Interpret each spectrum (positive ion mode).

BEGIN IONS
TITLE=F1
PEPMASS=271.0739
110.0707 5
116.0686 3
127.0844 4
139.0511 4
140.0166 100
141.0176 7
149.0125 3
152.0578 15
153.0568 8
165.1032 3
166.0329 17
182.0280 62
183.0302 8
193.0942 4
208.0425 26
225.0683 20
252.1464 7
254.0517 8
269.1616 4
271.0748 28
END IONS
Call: [M+H]+ of C11H14N2O4S, probably 3-(Cystein-S-yl)paracetamol, CC(=O)Nc1ccc(O)c(SCC(N)C(=O)O)c1. Likely class: Carboxylic acids and derivatives. Retention 75 s.
Ranked candidates for C11H14N2O4S [M+H]+: 3-(Cystein-S-yl)paracetamol, CC(=O)Nc1ccc(O)c(SCC(N)C(=O)O)c1, p=74%; something else, p=26%
Fragment ions: 139.0511: C6H7N2O2+ (loss of C5H8O2S); 140.0166: C6H6NOS+ (loss of C5H9NO3); 152.0578: C7H8N2O2+•; 166.0329: C8H8NOS+ (loss of C3H7NO3); 182.0280: C8H8NO2S+ from *Sc1cc(NC(C)=O)ccc1O; 208.0425: C10H10NO2S+ (loss of CH5NO2); 271.0748: C11H15N2O4S+ precursor

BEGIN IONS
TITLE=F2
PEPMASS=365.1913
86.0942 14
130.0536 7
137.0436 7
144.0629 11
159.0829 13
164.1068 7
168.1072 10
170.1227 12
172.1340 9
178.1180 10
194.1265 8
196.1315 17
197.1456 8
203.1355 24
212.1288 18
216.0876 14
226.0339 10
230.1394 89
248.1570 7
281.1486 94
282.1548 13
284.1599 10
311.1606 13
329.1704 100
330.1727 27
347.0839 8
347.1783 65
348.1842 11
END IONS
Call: Ion formula probably C15H29N2O8+. Retention 73 s.

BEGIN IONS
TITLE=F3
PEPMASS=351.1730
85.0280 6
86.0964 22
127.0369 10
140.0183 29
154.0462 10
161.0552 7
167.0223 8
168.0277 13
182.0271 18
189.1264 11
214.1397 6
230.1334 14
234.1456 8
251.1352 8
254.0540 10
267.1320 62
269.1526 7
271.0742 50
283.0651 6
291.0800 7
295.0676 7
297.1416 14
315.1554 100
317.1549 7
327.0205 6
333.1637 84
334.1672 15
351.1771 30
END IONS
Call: Mass differences fit H2O to 333.1637, 3 H2O to 297.1416. Low-mass fragments fit 86.0964 C5H12N+. Often a marker: 86.0964 (leucine or isoleucine immonium); isomers are possible. Formula: undetermined. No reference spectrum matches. Retention 83 s.

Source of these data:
Sample origin: Homo sapiens
Instrument: maXis impact HD
Extract: 90% ethanol-water
Method: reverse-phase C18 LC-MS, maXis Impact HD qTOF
Material: stool (fecal swab)
Study: American Gut Phase 1 - Metabolomics
MassIVE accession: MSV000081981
